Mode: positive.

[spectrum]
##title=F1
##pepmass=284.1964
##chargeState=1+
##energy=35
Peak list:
54.9516 ... 71
60.0796 ... 71
104.8536 ... 89
160.9255 ... 94
162.9164 ... 77
193.1339 ... 284 "C11H17N2O+ (loss of C3H9NO2)"
208.9026 ... 96
221.1290 ... 97 "C12H17N2O2+ (loss of C2H9NO)"
239.1390 ... 1000 "C12H19N2O3+ (loss of C2H7N)"
267.1715 ... 98 "C14H23N2O3+ (loss of NH3)"
284.1973 ... 132 "C14H26N3O3+ precursor"
Result: Ion formula probably C14H26N3O3+. tR 2.8 min.

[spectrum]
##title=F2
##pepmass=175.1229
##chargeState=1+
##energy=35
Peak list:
50.0607 ... 21
67.8944 ... 18
87.0381 ... 20
105.0703 ... 21 "C8H9+ (loss of C3H6N2)"
133.1016 ... 20 "C10H13+ (loss of CH2N2)"
146.0834 ... 25 "C9H10N2+•"
160.0997 ... 48 "C10H12N2+•"
175.1230 ... 1000 "C11H15N2+ precursor"
Result: C11H15N2+; most likely C11H14N2 as [M+H]+. No structure assigned. tR 2.8 min.

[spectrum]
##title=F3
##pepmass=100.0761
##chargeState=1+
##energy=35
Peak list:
55.0550 ... 16 "C4H7+ (loss of CH3NO)"
57.0707 ... 8 "C4H9+ (loss of HNCO)"
58.0296 ... 31 "C2H4NO+ (loss of C3H6)"
58.0659 ... 10 "C3H8N+ (loss of C2H2O)"
61.9560 ... 6
69.0342 ... 23 "C4H5O+ (loss of CH5N)"
72.0451 ... 75 "C3H6NO+ (loss of C2H4)"
72.0815 ... 18 "C4H10N+ (loss of CO)"
82.0657 ... 24 "C5H8N+ (loss of H2O)"
83.0497 ... 15 "C5H7O+ (loss of NH3)"
83.0861 ... 25
91.0593 ... 6
100.0761 ... 1000 "C5H10NO+ precursor"
Result: C5H10NO+; most likely C5H9NO as [M+H]+. No structure assigned. tR 2.9 min.
Candidates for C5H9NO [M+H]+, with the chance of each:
  Butyl isocyanate, CCCCN=C=O (17%)
  4-ethylazetidin-2-one, CCC1CC(=O)N1 (7%)
  something else (76%)

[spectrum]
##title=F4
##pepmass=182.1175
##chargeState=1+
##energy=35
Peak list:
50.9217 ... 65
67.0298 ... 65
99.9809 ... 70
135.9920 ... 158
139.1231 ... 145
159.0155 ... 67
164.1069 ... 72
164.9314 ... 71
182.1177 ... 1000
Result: C10H16NO2+; most likely C10H15NO2 as [M+H]+. No structure assigned. tR 2.9 min.

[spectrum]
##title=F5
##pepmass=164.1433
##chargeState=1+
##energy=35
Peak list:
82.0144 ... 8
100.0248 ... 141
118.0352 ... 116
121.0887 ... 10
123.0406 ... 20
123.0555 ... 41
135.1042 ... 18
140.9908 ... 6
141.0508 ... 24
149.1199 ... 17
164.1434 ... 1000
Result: Ion formula probably C11H18N+. This spectrum alone may not be enough to confirm it. The spectrum may be mixed. tR 3.0 min.

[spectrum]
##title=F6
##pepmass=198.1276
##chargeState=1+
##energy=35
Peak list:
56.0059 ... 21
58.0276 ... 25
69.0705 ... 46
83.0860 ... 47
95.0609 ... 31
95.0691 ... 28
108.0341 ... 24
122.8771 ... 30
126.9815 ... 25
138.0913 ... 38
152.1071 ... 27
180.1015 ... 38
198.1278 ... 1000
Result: Ion formula probably C14H16N+. The spectrum may be mixed. tR 3.0 min.

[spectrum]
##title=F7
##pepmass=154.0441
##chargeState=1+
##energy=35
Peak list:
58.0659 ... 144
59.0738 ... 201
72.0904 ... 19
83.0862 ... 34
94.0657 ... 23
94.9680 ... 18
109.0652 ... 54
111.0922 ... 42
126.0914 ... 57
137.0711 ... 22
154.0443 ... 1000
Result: Fragments with one fitting formula: 109.0652 C7H9O+, 94.0657 C6H8N+. No formula scored well. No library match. The spectrum may be mixed. tR 3.1 min.

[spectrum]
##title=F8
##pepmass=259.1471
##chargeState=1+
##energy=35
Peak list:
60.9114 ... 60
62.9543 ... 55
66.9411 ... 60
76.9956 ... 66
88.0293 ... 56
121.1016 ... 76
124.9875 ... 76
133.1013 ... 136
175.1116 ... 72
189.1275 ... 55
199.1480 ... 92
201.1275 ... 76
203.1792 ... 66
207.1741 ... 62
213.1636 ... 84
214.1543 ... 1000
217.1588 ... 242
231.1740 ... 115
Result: Fragments with one fitting formula: 133.1013 C10H13+, 121.1016 C9H13+. No formula scored well. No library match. tR 3.1 min.

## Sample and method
MS platform: Q Exactive
Method: HILIC positive mode DDA
Run type: standard
Material: standard mix of compounds in water
Run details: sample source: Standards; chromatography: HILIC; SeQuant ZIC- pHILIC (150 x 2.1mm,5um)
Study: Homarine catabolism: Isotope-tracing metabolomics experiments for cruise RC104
